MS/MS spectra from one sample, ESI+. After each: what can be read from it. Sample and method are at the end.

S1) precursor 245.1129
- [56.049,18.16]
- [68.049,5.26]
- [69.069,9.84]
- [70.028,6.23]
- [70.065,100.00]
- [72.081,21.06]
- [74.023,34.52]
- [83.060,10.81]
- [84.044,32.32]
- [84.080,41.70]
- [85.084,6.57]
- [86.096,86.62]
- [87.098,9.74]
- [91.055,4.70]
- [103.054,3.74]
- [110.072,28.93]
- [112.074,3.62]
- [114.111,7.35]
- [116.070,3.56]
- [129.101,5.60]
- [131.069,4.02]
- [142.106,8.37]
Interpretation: Ion C10H17N2O5+, likely [M+H]+ of C10H16N2O5; structure open. Retention 356 s.
Peaks:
56.049 C3H6N+ (C7H11NO5 lost)
68.049 C4H6N+ (C6H11NO5 lost)
69.069 C5H9+ (C5H8N2O5 lost)
70.028 C3H4NO+ (C7H13NO4 lost)
70.065 C4H8N+ (C6H9NO5 lost)
72.081 C4H10N+ (C6H7NO5 lost)
74.023 C2H4NO2+ (C8H13NO3 lost)
83.060 C4H7N2+ (C6H10O5 lost)
84.044 C4H6NO+ (C6H11NO4 lost)
84.080 C5H10N+ (C5H7NO5 lost)
86.096 C5H12N+ (C5H5NO5 lost)
91.055 C7H7+ (C3H10N2O5 lost)

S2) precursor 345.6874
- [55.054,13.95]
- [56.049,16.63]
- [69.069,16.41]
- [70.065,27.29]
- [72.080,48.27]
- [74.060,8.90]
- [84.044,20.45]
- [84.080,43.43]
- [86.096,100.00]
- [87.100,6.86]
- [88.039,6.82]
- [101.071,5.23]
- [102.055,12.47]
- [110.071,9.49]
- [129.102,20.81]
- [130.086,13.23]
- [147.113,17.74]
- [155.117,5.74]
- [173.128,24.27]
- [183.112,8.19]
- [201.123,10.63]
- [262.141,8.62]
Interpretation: Low-mass fragments fit 130.086 C6H12NO2+, 129.102 C6H13N2O+, 110.071 C5H8N3+, 102.055 C4H8NO2+, 101.071 C4H9N2O+, 88.039 C3H6NO2+, 86.096 C5H12N+, 84.080 C5H10N+, 84.044 C4H6NO+, 74.060 C3H8NO+, 72.080 C4H10N+, 70.065 C4H8N+, 69.069 C5H9+, 56.049 C3H6N+, 55.054 C4H7+. Commonly read as 86.096 (leucine or isoleucine immonium), 84.080 (lysine or pipecolate immonium), 84.044 (glutamate or glutamine fragment), though other structures fit. Retention 362 s.

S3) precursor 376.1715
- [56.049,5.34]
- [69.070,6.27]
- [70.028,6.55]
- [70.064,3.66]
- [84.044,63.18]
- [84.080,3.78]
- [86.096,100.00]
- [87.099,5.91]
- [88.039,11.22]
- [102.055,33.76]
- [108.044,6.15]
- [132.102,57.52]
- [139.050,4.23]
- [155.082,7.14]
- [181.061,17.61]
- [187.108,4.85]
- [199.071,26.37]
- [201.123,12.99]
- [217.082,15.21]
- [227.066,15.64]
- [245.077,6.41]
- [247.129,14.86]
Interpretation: [M+H]+ of C15H25N3O8; a weak lead is Glu-Asp-Ile, CCC(C)C(NC(=O)C(CC(=O)O)NC(=O)C(N)CCC(=O)O)C(=O)O or something close to it. Likely class: Polypeptides. Retention 362 s.
Peaks:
56.049 C3H6N+
69.070 C5H9+
70.028 C3H4NO+
84.044 C4H6NO+
86.096 C5H12N+
88.039 C3H6NO2+
102.055 C4H8NO2+
108.044 C6H6NO+
132.102 C6H14NO2+
139.050 C6H7N2O2+
155.082 C7H11N2O2+
181.061 C8H9N2O3+ (C7H17NO5 lost)
187.108 C8H15N2O3+ (C7H11NO5 lost)
199.071 C8H11N2O4+ (C7H15NO4 lost)
201.123 C9H17N2O3+ (C6H9NO5 lost)
217.082 C8H13N2O5+ (C7H13NO3 lost)
227.066 C9H11N2O5+ (C6H15NO3 lost)
245.077 C9H13N2O6+ (C6H13NO2 lost)
247.129 C10H19N2O5+ (C5H7NO3 lost)
Structure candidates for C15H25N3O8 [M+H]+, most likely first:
Glu-Asp-Ile, CCC(C)C(NC(=O)C(CC(=O)O)NC(=O)C(N)CCC(=O)O)C(=O)O: 28%
Glu-Asp-Leu, CC(C)CC(NC(=O)C(CC(=O)O)NC(=O)C(N)CCC(=O)O)C(=O)O: 5%
none of these: 67%

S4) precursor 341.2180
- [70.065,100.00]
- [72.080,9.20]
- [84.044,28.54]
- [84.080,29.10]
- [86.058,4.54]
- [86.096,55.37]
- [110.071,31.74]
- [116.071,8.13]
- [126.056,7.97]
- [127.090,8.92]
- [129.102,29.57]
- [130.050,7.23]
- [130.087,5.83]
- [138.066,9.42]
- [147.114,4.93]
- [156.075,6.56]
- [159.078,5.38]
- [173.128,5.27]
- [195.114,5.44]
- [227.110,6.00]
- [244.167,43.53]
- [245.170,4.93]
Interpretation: [M+H]+ of C16H28N4O4; a weak lead is prolylprolyllysine, NCCCCC(NC(=O)C1CCCN1C(=O)C1CCCN1)C(=O)O or something close to it. Likely class: Polypeptides. Retention 355 s.
Peaks:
70.065 C4H8N+
72.080 C4H10N+
84.044 C4H6NO+
84.080 C5H10N+
86.096 C5H12N+
110.071 C5H8N3+
116.071 C5H10NO2+
129.102 C6H13N2O+
130.050 C5H8NO3+
130.087 C6H12NO2+
138.066 C6H8N3O+
147.114 C6H15N2O2+ (C10H14N2O2 lost)
173.128 C8H17N2O2+ (C8H12N2O2 lost)
244.167 C11H22N3O3+ (C5H7NO lost)
Structure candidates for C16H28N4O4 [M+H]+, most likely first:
prolylprolyllysine, NCCCCC(NC(=O)C1CCCN1C(=O)C1CCCN1)C(=O)O: 67%
none of these: 33%

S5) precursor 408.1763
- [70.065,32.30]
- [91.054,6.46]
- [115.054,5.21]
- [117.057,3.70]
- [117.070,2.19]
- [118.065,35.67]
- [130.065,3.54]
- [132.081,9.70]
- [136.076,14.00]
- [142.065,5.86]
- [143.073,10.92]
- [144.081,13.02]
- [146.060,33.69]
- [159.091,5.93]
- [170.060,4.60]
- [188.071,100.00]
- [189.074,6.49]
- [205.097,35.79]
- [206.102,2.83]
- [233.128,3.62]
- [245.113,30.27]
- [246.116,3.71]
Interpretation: Ion C19H26N3O7+, likely [M+H]+ of C19H25N3O7; structure open. Retention 360 s.
Peaks:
70.065 C4H8N+
91.054 C7H7+
115.054 C9H7+
118.065 C8H8N+
132.081 C9H10N+
136.076 C8H10NO+
142.065 C10H8N+
143.073 C10H9N+•
144.081 C10H10N+
146.060 C9H8NO+
159.091 C10H11N2+
170.060 C11H8NO+
188.071 C11H10NO2+
205.097 C11H13N2O2+
245.113 C10H17N2O5+ (C9H9NO2 lost)

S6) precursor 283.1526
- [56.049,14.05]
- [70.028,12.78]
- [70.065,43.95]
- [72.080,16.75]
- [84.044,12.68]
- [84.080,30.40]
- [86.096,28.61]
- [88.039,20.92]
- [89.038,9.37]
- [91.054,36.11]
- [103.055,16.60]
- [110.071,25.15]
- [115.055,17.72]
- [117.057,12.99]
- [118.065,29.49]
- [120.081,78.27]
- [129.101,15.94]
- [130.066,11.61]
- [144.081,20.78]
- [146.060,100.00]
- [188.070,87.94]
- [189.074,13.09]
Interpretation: Low-mass fragments fit 144.081 C10H10N+, 120.081 C8H10N+, 118.065 C8H8N+, 115.055 C9H7+, 110.071 C5H8N3+, 91.054 C7H7+, 89.038 C7H5+, 88.039 C3H6NO2+, 84.080 C5H10N+, 84.044 C4H6NO+, 72.080 C4H10N+, 70.065 C4H8N+, 56.049 C3H6N+. Commonly read as 120.081 (phenylalanine immonium), 110.071 (histidine immonium), 91.054 (benzyl or tropylium), though other structures fit. Retention 364 s.

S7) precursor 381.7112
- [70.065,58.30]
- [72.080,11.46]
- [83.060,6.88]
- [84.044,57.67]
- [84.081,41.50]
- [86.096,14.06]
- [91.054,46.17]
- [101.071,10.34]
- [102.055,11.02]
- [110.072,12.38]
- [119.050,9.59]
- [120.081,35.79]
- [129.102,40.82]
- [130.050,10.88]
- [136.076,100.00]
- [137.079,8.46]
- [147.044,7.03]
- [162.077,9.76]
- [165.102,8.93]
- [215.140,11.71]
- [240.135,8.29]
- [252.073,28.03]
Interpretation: Low-mass fragments fit 165.102 C9H13N2O+, 136.076 C8H10NO+, 130.050 C5H8NO3+, 129.102 C6H13N2O+, 120.081 C8H10N+, 102.055 C4H8NO2+, 101.071 C4H9N2O+, 91.054 C7H7+, 86.096 C5H12N+, 84.081 C5H10N+, 84.044 C4H6NO+, 83.060 C4H7N2+, 72.080 C4H10N+, 70.065 C4H8N+. Commonly read as 136.076 (tyrosine immonium), 120.081 (phenylalanine immonium), 91.054 (benzyl or tropylium), though other structures fit. Retention 354 s.

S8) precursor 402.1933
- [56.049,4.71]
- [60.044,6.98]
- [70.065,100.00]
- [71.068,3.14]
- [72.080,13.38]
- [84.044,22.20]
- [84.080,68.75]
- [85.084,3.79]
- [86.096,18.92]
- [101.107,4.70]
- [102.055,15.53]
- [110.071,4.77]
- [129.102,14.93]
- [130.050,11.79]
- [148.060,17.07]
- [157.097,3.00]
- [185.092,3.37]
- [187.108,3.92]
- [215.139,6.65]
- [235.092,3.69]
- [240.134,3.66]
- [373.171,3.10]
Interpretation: Low-mass fragments fit 130.050 C5H8NO3+, 129.102 C6H13N2O+, 102.055 C4H8NO2+, 86.096 C5H12N+, 84.080 C5H10N+, 84.044 C4H6NO+, 72.080 C4H10N+, 70.065 C4H8N+, 60.044 C2H6NO+. Commonly read as 86.096 (leucine or isoleucine immonium), 84.080 (lysine or pipecolate immonium), 84.044 (glutamate or glutamine fragment), though other structures fit. Retention 355 s.

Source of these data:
Species: Pseudomonas aeruginosa
Instrument: timsTOF Pro
This injection: extract: methanol; material: bacterial cell pellet; strain: isolate MHH16798; medium: LB medium; time: grown to OD600 about 2; method: reversed-phase C18 LC-MS, ESI positive, timsTOF Pro
Project: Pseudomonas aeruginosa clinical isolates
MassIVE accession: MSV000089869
